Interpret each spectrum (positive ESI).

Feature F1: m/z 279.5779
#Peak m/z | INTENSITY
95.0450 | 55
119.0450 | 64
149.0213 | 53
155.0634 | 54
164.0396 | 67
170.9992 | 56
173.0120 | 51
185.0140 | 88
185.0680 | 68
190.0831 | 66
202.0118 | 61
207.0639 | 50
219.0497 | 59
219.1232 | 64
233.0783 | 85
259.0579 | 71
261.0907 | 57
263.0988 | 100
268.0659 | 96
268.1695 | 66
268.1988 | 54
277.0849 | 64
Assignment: Not annotated. It comes off at 141 s.

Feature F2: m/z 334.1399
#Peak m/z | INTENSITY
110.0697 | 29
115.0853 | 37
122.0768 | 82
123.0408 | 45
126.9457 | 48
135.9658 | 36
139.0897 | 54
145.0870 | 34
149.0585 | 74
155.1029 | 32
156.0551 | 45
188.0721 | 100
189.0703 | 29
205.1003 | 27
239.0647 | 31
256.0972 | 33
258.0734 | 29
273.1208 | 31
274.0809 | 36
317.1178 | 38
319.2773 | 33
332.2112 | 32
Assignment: Best ion formula, uncertain: C16H20N3O5+. It comes off at 143 s.
Fragment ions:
- 110.0697 C5H8N3+
- 115.0853 C5H11N2O+
- 123.0408 C2H7N2O4+
- 145.0870 C7H13O3+
- 149.0585 C9H9O2+
- 156.0551 C9H6N3+
- 188.0721 C11H10NO2+
- 189.0703 C15H9+
- 239.0647 C10H11N2O5+
- 256.0972 C15H14NO3+
- 273.1208 C15H17N2O3+
- 274.0809 C13H12N3O4+

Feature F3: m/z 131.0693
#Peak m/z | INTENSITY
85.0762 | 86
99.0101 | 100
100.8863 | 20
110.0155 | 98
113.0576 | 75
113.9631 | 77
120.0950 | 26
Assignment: Mass differences fit H2O to 113.0576. Low-mass fragments fit 85.0762 C4H9N2+. It comes off at 84 s.

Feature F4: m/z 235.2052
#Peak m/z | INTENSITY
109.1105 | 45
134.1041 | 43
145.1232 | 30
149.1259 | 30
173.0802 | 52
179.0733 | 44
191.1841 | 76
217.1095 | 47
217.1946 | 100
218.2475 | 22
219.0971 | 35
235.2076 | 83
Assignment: Best ion formula, uncertain: C16H27O+. A better scan would help confirm this. Much of the strong signal is not assigned to this ion. It comes off at 360 s.

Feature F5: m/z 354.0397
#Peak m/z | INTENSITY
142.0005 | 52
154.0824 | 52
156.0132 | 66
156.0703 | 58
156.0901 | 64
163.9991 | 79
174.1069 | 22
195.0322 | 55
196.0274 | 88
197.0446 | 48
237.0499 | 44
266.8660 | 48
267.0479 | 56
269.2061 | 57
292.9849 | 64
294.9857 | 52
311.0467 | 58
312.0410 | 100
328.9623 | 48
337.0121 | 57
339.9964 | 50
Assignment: Ranked ion formulas (unconfirmed): C13H12N3O7S+ 0.38. Mass differences fit NH3 to 337.0121. It comes off at 58 s.

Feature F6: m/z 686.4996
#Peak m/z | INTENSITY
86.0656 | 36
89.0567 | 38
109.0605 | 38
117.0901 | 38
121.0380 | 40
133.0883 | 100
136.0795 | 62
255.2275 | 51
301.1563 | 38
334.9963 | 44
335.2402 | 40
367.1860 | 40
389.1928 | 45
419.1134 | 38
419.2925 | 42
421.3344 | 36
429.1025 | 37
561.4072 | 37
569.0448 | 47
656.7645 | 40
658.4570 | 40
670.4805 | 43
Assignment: Best ion formula, uncertain: C34H72NO12+. A better scan would help confirm this. It comes off at 430 s.

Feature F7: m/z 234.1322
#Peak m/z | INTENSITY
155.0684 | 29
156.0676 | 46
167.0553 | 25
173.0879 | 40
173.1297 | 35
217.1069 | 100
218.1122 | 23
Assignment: Best ion formula, uncertain: C10H20NO5+. Much of the strong signal is not assigned to this ion. It comes off at 279 s.

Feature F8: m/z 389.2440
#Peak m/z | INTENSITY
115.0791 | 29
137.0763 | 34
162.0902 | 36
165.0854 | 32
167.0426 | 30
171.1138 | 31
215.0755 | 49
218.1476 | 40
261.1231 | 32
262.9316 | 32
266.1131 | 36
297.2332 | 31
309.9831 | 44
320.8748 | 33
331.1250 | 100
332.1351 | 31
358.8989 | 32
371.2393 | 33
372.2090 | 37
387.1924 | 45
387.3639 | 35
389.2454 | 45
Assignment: Best ion formula, uncertain: C20H34N2NaO4+. Another ion of the same compound would help confirm this. Much of the strong signal is not assigned to this ion. It comes off at 315 s.

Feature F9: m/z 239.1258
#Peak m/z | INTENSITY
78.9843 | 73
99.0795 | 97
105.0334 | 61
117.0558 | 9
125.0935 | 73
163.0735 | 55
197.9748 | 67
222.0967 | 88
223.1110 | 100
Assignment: Best ion formula, uncertain: C13H19O4+. A better scan would help confirm this. It comes off at 280 s.

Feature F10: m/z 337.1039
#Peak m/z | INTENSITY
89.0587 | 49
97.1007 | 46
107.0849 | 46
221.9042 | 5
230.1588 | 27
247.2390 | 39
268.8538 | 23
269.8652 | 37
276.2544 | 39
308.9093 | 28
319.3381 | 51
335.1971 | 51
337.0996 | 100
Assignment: Low-mass fragments fit 97.1007 C7H13+, 89.0587 C4H9O2+. Possible markers: 89.0587 (polyethylene glycol unit). It comes off at 554 s.

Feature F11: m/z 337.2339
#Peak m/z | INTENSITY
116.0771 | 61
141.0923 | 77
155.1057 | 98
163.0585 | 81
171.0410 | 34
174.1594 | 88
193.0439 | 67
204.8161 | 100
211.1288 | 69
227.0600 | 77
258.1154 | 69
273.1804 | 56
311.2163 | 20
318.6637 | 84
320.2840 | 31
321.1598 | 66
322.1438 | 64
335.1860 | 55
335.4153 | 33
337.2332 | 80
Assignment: Best ion formula, uncertain: C18H34NaO4+. Another ion of the same compound would help confirm this. Much of the strong signal is not assigned to this ion. It comes off at 315 s.

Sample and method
Source: Homo sapiens
Acquired on: maXis
Run details: material: skin swab, Arm; clinical group: healthy; method: C18 positive ESI, maXis Q-TOF; treatment: personal products resumed; time: week 9
Dataset: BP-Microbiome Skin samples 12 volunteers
